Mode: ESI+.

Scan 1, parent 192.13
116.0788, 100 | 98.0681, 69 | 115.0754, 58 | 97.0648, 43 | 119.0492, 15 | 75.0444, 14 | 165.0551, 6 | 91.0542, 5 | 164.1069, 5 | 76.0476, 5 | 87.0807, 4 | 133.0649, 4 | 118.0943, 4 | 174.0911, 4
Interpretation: No confident match or formula. Eluted at 3.3 min.

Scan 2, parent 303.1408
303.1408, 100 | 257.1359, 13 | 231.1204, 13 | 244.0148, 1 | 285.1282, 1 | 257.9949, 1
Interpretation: Unassigned. Eluted at 3.7 min.

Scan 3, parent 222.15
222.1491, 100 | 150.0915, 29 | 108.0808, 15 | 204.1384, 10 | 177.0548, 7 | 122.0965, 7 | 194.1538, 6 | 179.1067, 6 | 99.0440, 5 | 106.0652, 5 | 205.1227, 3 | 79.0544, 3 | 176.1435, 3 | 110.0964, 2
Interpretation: Small ions: 150.0915 C9H12NO+, 122.0965 C8H12N+, 110.0964 C7H12N+, 108.0808 C7H10N+, 106.0652 C7H8N+, 99.0440 C5H7O2+, 79.0544 C6H7+. Eluted at 3.7 min.

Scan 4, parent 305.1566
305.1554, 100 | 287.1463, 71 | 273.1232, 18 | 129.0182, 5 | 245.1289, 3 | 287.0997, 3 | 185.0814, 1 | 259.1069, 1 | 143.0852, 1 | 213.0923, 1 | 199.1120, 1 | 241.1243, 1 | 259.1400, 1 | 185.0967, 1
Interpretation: No annotation. Eluted at 3.5 min.

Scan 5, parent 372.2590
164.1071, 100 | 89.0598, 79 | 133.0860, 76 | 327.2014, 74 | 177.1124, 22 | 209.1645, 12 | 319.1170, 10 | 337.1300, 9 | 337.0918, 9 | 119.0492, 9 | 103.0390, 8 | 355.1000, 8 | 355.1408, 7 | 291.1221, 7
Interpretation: Small ions: 164.1071 C10H14NO+, 133.0860 C6H13O3+, 103.0390 C4H7O3+, 89.0598 C4H9O2+. Eluted at 3.3 min.

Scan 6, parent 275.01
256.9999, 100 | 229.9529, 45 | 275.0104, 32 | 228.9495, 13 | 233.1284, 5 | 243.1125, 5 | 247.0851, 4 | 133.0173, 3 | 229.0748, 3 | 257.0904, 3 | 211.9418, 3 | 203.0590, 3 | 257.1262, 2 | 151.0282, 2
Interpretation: Unknown. Eluted at 3.2 min.

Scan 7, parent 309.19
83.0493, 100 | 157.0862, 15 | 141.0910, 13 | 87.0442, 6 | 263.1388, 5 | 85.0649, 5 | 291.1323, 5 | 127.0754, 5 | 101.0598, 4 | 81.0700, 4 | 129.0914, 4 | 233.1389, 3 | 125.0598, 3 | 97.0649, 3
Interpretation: Small ions: 141.0910 C8H13O2+, 87.0442 C4H7O2+, 85.0649 C5H9O+, 83.0493 C5H7O+. Eluted at 3.7 min.

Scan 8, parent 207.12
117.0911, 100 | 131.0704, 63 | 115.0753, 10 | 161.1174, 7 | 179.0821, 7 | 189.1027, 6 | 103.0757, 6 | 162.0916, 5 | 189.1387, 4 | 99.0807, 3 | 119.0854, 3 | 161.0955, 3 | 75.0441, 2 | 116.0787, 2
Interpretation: Small ions: 131.0704 C6H11O3+. Eluted at 3.3 min.

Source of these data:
Source given for the study: environmental samples
Acquired on: Q Exactive
Study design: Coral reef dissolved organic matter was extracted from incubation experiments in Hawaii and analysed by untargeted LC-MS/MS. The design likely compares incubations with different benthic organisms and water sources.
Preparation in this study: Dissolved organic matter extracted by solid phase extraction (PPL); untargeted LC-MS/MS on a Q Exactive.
Extract: solid phase extraction PPL
Setting: coral reef incubation experiment
Material: coral reef dissolved organic matter (PPL extract)
Dataset: Coral reef DOM - REACTOME Hawaii 2017
